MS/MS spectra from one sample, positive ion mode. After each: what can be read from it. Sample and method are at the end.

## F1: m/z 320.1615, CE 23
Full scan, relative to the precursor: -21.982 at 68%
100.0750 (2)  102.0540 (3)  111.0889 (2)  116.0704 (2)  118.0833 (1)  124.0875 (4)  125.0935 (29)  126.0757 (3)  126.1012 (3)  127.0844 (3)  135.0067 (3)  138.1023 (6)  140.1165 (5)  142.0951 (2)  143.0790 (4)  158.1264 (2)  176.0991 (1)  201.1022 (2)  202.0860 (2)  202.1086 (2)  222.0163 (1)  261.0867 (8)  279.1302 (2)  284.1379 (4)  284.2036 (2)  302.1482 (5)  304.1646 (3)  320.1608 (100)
Small ions: 126.1012 C6H12N3+, 102.0540 C4H8NO2+, 100.0750 C5H10NO+. No confident formula. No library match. Eluted at 7.4 min.

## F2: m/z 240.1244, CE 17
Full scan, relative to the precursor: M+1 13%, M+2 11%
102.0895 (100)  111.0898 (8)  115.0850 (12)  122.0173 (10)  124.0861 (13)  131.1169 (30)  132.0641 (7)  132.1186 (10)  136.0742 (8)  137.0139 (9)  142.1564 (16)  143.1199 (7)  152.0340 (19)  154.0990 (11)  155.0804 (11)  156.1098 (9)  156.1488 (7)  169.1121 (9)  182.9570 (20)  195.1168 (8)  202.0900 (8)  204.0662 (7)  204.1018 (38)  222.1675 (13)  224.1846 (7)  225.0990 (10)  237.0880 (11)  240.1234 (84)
Small ions: 124.0861 C6H10N3+. No confident formula. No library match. Eluted at 7.7 min.

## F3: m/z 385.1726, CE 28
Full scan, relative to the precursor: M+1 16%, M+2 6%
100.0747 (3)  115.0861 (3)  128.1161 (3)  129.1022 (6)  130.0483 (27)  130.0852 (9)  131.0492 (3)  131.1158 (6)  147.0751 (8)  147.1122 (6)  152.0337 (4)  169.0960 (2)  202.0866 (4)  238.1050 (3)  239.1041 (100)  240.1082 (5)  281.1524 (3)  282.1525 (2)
Small ions: 147.0751 C5H11N2O3+, 130.0852 C6H12NO2+. No confident formula. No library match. Eluted at 7.3 min.

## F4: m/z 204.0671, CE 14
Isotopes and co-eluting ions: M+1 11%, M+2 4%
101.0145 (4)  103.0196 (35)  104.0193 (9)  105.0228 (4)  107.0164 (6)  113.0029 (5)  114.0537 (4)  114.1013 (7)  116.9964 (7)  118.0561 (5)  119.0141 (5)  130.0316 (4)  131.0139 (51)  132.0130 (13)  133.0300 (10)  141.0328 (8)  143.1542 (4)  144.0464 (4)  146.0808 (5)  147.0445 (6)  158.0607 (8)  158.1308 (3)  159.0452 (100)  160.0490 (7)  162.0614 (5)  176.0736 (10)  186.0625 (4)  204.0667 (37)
Ion formula probably C8H14NO3S+. Another ion of the same compound would help confirm this. Eluted at 7.6 min.
Fragment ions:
  m/z 103.0196 C4H7OS+
  m/z 114.0537 C5H8NO2+
  m/z 133.0300 C5H9O2S+
  m/z 144.0464 C6H10NOS+
  m/z 146.0808 C6H12NO3+
  m/z 159.0452 C7H11O2S+
  m/z 204.0667 precursor

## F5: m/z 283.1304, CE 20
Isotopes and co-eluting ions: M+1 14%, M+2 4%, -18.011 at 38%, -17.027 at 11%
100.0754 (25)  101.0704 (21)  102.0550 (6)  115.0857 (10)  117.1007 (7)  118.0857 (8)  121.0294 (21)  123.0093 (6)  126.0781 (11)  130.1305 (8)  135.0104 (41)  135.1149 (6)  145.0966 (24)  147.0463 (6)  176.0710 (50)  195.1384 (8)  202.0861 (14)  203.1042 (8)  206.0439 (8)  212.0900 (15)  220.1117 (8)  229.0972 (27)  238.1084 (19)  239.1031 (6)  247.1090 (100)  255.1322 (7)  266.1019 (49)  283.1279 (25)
C10H23N2O5S+; most likely C10H22N2O5S as [M+H]+. No structure assigned. Eluted at 7.4 min.
Fragment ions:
  m/z 100.0754 C5H10NO+
  m/z 101.0704 C4H9N2O+
  m/z 102.0550 C4H8NO2+
  m/z 115.0857 C5H11N2O+
  m/z 117.1007 C5H13N2O+
  m/z 118.0857 C5H12NO2+
  m/z 123.0093 C3H7O3S+
  m/z 135.0104 C4H7O3S+
  m/z 135.1149 C10H15+
  m/z 145.0966 C6H13N2O2+
  m/z 147.0463 C6H11O2S+
  m/z 238.1084 C9H20NO4S+
  m/z 239.1031 C8H19N2O4S+
  m/z 247.1090 C10H19N2O3S+
  m/z 283.1279 precursor

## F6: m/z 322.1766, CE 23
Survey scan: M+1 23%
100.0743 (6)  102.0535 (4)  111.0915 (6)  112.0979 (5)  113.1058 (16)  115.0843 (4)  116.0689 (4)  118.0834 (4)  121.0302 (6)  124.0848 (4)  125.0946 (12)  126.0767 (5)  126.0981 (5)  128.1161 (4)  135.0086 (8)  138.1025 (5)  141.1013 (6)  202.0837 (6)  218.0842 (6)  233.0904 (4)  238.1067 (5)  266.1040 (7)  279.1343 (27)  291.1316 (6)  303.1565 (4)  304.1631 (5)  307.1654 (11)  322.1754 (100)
Small ions: 141.1013 C7H13N2O+, 125.0946 C8H13O+. No confident formula. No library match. Eluted at 7.5 min.

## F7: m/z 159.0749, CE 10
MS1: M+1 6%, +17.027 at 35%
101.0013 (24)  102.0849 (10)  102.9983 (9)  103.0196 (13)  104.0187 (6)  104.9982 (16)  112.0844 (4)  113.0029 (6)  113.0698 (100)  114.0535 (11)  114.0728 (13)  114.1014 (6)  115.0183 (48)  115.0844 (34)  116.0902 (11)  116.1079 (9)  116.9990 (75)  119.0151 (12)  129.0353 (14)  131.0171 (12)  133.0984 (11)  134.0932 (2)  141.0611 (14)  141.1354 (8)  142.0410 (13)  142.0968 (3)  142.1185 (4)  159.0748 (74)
Neutral losses: CO2 to 115.0844, CH3NO to 114.0535, CH2O2 to 113.0698. Small ions: 114.0535 C5H8NO2+, 113.0698 C5H9N2O+. No confident formula. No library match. Eluted at 7.5 min.

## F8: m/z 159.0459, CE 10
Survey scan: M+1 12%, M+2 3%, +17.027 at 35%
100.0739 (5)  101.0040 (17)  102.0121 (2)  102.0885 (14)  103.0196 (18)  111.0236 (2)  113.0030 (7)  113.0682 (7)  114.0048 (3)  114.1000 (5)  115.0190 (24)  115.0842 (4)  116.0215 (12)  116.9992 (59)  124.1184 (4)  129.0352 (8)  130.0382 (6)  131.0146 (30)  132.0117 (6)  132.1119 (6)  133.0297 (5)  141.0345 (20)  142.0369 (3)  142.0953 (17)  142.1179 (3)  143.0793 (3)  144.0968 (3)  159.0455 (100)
Neutral losses: H2O to 141.0345, C2H4 to 131.0146, CH2O to 129.0352, C3H6 to 116.9992. No confident formula. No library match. Eluted at 7.8 min.

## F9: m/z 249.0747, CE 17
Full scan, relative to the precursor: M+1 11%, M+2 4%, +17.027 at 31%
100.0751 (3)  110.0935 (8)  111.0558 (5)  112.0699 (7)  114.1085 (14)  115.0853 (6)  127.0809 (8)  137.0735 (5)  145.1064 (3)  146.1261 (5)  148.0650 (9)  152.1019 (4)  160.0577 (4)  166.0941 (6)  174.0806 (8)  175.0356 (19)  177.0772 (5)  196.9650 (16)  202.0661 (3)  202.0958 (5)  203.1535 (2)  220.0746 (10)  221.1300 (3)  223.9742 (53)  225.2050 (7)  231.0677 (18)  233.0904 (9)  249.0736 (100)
Small ions: 115.0853 C5H11N2O+, 100.0751 C5H10NO+. No confident formula. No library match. Eluted at 7.4 min.

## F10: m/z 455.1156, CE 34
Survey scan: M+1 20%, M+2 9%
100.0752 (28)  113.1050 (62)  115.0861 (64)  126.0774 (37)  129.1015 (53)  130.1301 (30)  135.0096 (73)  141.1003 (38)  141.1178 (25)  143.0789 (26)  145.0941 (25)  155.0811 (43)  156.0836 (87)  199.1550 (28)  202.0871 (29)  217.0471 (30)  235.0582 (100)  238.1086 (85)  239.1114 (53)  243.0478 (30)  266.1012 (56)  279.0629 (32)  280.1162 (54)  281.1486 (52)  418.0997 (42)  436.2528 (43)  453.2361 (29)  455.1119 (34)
Small ions: 129.1015 C6H13N2O+, 115.0861 C5H11N2O+, 100.0752 C5H10NO+. No confident formula. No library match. Eluted at 7.5 min.

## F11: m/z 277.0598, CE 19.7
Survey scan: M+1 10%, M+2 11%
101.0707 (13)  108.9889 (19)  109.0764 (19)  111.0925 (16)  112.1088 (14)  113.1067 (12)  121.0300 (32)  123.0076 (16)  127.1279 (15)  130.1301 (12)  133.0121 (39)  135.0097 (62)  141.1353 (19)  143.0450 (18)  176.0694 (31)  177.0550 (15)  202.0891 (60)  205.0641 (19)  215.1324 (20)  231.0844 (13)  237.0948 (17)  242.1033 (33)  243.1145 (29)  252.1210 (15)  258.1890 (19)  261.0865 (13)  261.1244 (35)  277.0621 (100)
Small ions: 113.1067 C6H13N2+. No confident formula. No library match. Eluted at 7.3 min.

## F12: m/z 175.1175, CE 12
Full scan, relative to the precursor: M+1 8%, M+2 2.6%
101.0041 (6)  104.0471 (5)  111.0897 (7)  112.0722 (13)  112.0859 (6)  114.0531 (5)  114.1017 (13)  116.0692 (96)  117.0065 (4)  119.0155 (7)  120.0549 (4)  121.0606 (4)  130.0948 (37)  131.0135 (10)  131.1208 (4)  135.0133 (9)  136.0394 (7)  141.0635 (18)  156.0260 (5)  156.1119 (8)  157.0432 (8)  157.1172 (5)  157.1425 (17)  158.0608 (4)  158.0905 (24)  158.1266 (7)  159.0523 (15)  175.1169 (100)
C6H15N4O2+; most likely C6H14N4O2 as [M+H]+. No structure assigned. Eluted at 7.7 min.
Fragment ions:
  m/z 112.0859 C5H10N3+
  m/z 114.1017 C5H12N3+
  m/z 116.0692 C5H10NO2+
  m/z 158.0905 C6H12N3O2+
  m/z 175.1169 precursor
Possible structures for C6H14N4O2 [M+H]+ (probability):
  Arginine, NC(N)=NCCCC(N)C(=O)O: 0.35
  other: 0.65

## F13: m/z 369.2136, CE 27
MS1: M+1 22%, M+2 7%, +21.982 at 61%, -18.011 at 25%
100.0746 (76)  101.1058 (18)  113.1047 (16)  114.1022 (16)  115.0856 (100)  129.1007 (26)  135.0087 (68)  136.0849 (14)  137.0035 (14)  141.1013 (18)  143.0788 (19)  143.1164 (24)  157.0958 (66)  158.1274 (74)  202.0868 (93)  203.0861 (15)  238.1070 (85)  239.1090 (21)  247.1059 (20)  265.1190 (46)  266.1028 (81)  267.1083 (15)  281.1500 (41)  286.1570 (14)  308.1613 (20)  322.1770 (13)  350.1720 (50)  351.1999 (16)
Small ions: 158.1274 C7H16N3O+, 157.0958 C7H13N2O2+, 143.1164 C7H15N2O+, 141.1013 C7H13N2O+, 115.0856 C5H11N2O+, 100.0746 C5H10NO+. No confident formula. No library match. Eluted at 7.7 min.

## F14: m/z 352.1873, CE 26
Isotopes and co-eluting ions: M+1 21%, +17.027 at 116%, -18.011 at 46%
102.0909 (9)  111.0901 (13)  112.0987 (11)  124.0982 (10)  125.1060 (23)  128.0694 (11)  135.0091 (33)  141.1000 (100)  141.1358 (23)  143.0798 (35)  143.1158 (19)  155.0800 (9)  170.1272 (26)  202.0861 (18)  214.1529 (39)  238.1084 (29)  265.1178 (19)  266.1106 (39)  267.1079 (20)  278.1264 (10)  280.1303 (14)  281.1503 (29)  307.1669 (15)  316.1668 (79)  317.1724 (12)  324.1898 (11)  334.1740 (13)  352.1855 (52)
Neutral losses: 2 H2O to 316.1668, CH3NO to 307.1669. Small ions: 170.1272 C8H16N3O+, 143.0798 C6H11N2O2+, 128.0694 C6H10NO2+, 125.1060 C7H13N2+, 102.0909 C5H12NO+. No confident formula. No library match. Eluted at 7.5 min.

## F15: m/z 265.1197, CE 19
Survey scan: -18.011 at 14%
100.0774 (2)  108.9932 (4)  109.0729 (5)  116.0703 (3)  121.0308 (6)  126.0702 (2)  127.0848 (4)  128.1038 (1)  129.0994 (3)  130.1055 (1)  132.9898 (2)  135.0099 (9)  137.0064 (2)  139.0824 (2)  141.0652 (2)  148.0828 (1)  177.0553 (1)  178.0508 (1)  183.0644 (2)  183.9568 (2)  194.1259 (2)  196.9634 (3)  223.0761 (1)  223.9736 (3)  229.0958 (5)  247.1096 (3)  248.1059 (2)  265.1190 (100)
Ion formula probably C10H21N2O4S+. Another ion of the same compound would help confirm this. Eluted at 7.7 min.

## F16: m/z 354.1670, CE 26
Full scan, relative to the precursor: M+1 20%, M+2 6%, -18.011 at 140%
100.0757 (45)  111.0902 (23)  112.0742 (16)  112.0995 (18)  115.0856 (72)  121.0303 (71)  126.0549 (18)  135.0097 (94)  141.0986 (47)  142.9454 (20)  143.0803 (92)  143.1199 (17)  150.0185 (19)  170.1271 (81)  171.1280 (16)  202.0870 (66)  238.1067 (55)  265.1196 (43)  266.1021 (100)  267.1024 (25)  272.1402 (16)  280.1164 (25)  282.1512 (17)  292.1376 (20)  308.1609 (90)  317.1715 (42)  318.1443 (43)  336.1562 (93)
Neutral losses: H2O to 336.1562, CH2O2 to 308.1609. Small ions: 170.1271 C8H16N3O+, 143.0803 C6H11N2O2+, 115.0856 C5H11N2O+. No confident formula. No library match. Eluted at 7.7 min.

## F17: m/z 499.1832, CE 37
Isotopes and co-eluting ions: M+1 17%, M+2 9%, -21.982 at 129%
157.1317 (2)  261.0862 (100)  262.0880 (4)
Ion formula probably C16H36N4NaO8S2+. Eluted at 7.3 min.

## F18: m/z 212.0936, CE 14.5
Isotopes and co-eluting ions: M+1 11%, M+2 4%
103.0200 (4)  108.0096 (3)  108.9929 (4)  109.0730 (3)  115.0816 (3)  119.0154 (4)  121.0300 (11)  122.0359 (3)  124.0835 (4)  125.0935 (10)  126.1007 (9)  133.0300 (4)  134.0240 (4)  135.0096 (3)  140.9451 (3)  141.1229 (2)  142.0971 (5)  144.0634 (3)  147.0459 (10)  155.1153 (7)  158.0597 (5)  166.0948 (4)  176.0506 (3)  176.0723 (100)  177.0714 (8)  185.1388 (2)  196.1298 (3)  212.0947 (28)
Neutral losses: 2 H2O to 176.0723, C3H9NO2 to 121.0300. Formula candidates: C7H18NO4S+, score 0.24. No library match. Eluted at 7.9 min.

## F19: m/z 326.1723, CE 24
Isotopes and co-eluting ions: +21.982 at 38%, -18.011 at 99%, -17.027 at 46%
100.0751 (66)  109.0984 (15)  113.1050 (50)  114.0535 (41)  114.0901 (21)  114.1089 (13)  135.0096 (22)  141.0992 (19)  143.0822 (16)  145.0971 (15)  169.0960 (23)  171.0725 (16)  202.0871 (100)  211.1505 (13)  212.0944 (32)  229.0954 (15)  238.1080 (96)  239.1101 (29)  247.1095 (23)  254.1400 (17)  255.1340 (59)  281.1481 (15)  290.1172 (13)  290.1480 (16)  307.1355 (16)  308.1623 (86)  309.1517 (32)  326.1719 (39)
Neutral losses: H2O to 308.1623. Small ions: 114.0901 C6H12NO+, 114.0535 C5H8NO2+, 100.0751 C5H10NO+. No confident formula. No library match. Eluted at 7.7 min.

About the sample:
Species: Homo sapiens
Acquired on: Agilent 6550 QTOF
This injection: material: follicular fluid; method: HILIC positive mode; sample source: Follicular fluid; fertility status: Control
Title: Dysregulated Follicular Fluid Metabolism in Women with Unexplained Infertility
